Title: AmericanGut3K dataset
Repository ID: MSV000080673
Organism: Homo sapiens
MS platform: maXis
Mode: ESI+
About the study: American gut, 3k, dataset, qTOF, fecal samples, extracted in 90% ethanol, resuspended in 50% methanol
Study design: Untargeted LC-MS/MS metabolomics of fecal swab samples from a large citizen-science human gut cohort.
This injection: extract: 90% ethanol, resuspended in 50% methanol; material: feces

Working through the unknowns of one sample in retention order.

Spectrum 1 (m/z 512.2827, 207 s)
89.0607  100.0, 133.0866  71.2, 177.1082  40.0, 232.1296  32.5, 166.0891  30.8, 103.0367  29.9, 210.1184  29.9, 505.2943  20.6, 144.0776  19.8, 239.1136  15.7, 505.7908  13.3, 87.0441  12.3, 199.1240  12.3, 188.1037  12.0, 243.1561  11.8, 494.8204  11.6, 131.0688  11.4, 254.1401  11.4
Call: Fragments with one fitting formula: 87.0441 C4H7O2+.

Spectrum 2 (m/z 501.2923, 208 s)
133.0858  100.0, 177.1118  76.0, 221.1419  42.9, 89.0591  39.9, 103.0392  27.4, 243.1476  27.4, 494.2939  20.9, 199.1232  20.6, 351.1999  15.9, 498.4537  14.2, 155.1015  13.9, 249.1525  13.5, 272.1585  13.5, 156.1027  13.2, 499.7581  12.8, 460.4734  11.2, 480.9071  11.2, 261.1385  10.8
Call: Best ion formula, uncertain: C22H45O12+. This scan alone may not settle the call.

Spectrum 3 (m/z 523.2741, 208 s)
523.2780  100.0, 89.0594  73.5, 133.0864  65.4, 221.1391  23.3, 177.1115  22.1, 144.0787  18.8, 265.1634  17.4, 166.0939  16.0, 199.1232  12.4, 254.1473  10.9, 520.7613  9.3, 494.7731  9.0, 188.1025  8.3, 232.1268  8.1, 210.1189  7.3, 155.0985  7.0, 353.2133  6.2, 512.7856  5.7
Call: Fragments with one fitting formula: 89.0594 C4H9O2+. Possible markers: 89.0594 (polyethylene glycol unit).

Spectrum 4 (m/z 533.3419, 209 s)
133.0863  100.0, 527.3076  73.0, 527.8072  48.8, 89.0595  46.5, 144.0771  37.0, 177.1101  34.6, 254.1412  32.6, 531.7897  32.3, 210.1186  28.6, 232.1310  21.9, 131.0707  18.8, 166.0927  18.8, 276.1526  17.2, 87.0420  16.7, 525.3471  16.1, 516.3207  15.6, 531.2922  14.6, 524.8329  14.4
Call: Fragments with one fitting formula: 131.0707 C6H11O3+, 89.0595 C4H9O2+. Possible markers: 89.0595 (polyethylene glycol unit).

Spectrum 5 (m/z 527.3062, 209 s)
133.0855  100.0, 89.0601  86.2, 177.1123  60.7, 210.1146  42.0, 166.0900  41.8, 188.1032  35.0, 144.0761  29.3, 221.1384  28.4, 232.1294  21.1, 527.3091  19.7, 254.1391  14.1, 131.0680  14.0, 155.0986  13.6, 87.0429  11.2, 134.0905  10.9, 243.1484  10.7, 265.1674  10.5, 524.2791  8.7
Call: Best ion formula, uncertain: C24H47O12+. This scan alone may not settle the call. (p = 0.72).
Fragment ions: 87.0429 = C4H7O2+; 89.0601 = C4H9O2+; 177.1123 = C8H17O4+; 221.1384 = C10H21O5+; 527.3091 = precursor

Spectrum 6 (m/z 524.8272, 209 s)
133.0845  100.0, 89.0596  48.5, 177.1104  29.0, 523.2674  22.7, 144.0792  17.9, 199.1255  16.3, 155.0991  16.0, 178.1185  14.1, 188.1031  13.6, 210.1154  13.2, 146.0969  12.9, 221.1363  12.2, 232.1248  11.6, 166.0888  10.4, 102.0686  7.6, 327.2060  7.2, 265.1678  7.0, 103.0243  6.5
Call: Fragments with one fitting formula: 146.0969 C10H12N+, 89.0596 C4H9O2+. Possible markers: 89.0596 (polyethylene glycol unit).

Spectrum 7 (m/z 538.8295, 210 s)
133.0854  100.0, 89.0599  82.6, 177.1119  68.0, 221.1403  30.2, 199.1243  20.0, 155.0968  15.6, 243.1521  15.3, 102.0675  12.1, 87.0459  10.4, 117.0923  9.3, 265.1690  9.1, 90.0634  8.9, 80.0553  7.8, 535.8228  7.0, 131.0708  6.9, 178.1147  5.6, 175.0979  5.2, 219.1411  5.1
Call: Fragments with one fitting formula: 131.0708 C6H11O3+, 89.0599 C4H9O2+. Possible markers: 89.0599 (polyethylene glycol unit).

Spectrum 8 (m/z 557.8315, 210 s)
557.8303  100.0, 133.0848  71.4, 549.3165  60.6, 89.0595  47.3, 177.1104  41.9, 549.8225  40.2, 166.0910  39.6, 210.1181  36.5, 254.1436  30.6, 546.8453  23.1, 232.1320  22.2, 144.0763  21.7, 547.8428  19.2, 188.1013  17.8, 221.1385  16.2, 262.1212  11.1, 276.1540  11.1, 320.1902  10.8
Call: Fragments with one fitting formula: 89.0595 C4H9O2+. Possible markers: 89.0595 (polyethylene glycol unit).

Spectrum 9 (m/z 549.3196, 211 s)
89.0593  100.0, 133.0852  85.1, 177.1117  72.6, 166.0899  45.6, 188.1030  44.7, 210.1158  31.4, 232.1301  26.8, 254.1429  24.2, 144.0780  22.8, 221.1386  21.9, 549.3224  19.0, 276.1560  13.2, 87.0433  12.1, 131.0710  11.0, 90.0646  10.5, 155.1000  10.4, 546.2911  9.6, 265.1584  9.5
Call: Fragments with one fitting formula: 131.0710 C6H11O3+, 89.0593 C4H9O2+, 87.0433 C4H7O2+. Possible markers: 89.0593 (polyethylene glycol unit). Candidate ion formulas, none certain: C26H49N2O8S+ (84% of fragment height); C27H50O9P+ (87% of fragment height).

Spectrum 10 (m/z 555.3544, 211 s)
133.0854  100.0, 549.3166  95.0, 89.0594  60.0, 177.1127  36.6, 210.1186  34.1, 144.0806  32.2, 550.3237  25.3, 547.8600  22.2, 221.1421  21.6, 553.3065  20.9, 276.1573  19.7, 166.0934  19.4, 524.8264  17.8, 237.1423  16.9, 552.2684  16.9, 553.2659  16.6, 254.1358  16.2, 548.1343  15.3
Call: Best ion formula, uncertain: C30H51O9+. This scan alone may not settle the call. Much of the strong signal is not assigned to this ion.

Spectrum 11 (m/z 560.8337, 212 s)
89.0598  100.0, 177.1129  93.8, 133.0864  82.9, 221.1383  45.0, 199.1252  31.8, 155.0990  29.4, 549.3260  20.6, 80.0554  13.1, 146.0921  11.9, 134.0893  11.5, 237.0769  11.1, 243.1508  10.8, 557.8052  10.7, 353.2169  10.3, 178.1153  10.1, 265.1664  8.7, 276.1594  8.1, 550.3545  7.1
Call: Fragments with one fitting formula: 89.0598 C4H9O2+. Possible markers: 89.0598 (polyethylene glycol unit).

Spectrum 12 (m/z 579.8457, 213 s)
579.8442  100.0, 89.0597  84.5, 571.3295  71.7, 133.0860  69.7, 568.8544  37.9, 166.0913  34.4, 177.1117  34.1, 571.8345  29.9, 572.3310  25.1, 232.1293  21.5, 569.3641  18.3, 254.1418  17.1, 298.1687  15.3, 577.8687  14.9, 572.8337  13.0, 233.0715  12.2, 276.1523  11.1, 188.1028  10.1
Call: Fragments with one fitting formula: 89.0597 C4H9O2+. Possible markers: 89.0597 (polyethylene glycol unit).

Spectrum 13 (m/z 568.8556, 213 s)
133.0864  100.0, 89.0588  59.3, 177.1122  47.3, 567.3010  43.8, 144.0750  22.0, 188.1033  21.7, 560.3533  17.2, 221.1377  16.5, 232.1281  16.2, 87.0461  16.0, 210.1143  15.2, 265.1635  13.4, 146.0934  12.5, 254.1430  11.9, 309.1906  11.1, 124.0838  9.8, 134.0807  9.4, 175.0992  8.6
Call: Fragments with one fitting formula: 134.0807 C5H12NO3+, 89.0588 C4H9O2+. Possible markers: 89.0588 (polyethylene glycol unit).

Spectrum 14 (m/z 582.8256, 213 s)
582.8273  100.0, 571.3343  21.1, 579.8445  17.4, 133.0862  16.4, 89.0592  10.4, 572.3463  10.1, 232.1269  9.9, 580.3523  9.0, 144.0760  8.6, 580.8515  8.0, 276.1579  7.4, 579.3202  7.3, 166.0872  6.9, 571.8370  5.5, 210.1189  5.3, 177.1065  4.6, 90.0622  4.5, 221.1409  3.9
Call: Fragments with one fitting formula: 144.0760 C5H10N3O2+, 89.0592 C4H9O2+. Possible markers: 89.0592 (polyethylene glycol unit).

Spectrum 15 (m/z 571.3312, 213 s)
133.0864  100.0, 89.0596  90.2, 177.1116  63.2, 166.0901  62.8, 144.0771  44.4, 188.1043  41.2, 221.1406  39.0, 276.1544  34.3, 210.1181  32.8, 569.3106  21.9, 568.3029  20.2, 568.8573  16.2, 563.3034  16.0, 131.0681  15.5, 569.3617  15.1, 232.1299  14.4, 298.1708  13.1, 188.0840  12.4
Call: Fragments with one fitting formula: 89.0596 C4H9O2+. Possible markers: 89.0596 (polyethylene glycol unit).

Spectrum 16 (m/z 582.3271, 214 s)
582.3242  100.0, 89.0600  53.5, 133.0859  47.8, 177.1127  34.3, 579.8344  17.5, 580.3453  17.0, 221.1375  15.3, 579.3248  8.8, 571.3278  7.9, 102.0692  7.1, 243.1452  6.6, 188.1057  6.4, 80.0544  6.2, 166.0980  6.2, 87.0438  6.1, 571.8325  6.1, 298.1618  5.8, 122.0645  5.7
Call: Fragments with one fitting formula: 89.0600 C4H9O2+, 87.0438 C4H7O2+. Possible markers: 89.0600 (polyethylene glycol unit). Candidate ion formulas, none certain: C30H48NO10+ (61% of fragment height).

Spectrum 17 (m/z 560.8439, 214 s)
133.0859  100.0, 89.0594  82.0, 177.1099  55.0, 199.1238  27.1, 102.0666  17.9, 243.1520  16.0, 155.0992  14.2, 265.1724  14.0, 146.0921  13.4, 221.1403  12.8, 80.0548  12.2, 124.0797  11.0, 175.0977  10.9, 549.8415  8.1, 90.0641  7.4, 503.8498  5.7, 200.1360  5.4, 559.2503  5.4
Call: Fragments with one fitting formula: 89.0594 C4H9O2+. Possible markers: 89.0594 (polyethylene glycol unit).

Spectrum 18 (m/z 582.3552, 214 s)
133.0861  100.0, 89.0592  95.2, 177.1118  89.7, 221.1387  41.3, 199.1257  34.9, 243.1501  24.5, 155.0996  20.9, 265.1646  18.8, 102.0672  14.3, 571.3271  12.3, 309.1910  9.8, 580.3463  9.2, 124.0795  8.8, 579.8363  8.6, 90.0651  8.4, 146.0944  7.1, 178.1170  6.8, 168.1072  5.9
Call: Fragments with one fitting formula: 89.0592 C4H9O2+. Possible markers: 89.0592 (polyethylene glycol unit).

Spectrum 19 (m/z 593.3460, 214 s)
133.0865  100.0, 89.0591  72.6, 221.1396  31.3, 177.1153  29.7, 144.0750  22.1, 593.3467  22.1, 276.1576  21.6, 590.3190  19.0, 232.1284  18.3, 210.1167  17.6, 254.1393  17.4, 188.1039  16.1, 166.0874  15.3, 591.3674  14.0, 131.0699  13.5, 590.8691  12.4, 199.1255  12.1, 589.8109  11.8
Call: Fragments with one fitting formula: 89.0591 C4H9O2+. Possible markers: 89.0591 (polyethylene glycol unit).

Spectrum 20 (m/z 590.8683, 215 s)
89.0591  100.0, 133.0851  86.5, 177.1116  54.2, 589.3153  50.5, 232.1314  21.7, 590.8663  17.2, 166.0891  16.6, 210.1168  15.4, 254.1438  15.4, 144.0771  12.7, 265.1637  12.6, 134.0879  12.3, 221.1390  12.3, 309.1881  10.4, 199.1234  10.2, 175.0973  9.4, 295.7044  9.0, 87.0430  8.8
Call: Fragments with one fitting formula: 89.0591 C4H9O2+, 87.0430 C4H7O2+. Possible markers: 89.0591 (polyethylene glycol unit).

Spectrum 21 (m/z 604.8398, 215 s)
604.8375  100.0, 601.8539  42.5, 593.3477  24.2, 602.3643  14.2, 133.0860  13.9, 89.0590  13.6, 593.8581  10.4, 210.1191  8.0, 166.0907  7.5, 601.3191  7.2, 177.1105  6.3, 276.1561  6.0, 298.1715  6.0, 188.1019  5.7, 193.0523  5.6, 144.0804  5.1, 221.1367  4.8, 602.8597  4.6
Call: Fragments with one fitting formula: 144.0804 C10H10N+, 89.0590 C4H9O2+. Possible markers: 89.0590 (polyethylene glycol unit).

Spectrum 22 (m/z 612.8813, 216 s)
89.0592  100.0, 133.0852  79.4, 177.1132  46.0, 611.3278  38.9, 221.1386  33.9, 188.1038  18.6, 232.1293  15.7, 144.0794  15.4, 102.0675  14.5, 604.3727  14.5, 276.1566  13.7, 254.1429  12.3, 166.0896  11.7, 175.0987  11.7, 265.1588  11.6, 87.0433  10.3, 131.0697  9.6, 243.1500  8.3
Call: Fragments with one fitting formula: 89.0592 C4H9O2+, 87.0433 C4H7O2+. Possible markers: 89.0592 (polyethylene glycol unit).

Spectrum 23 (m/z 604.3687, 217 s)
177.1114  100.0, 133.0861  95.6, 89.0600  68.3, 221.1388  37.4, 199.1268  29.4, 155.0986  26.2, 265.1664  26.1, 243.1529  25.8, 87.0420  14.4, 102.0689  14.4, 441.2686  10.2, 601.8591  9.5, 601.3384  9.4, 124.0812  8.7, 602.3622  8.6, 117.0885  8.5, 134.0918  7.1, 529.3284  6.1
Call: Best ion formula, uncertain: C30H54NO11+. This scan alone may not settle the call. (p = 0.89).
Fragment ions: 89.0600 = C4H9O2+; 177.1114 = C8H17O4+; 221.1388 = C10H21O5+; 265.1664 = C15H23NO3+•; 441.2686 = C20H41O10+

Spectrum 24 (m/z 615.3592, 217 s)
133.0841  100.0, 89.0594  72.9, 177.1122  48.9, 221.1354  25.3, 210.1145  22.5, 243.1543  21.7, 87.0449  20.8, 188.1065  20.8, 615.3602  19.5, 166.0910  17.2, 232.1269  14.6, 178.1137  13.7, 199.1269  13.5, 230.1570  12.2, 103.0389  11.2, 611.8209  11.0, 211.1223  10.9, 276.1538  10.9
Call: Best ion formula, uncertain: C28H55O14+. This ion alone may not settle the call. Much of the strong signal is not assigned to this ion.

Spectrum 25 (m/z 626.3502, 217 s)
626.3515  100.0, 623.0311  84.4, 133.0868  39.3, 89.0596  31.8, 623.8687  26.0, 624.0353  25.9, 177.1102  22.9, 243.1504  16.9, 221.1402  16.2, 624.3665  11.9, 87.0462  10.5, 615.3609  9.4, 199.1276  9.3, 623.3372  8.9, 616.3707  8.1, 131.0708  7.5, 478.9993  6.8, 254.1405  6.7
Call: Best ion formula, uncertain: C30H53NNaO11+. This ion alone may not settle the call.
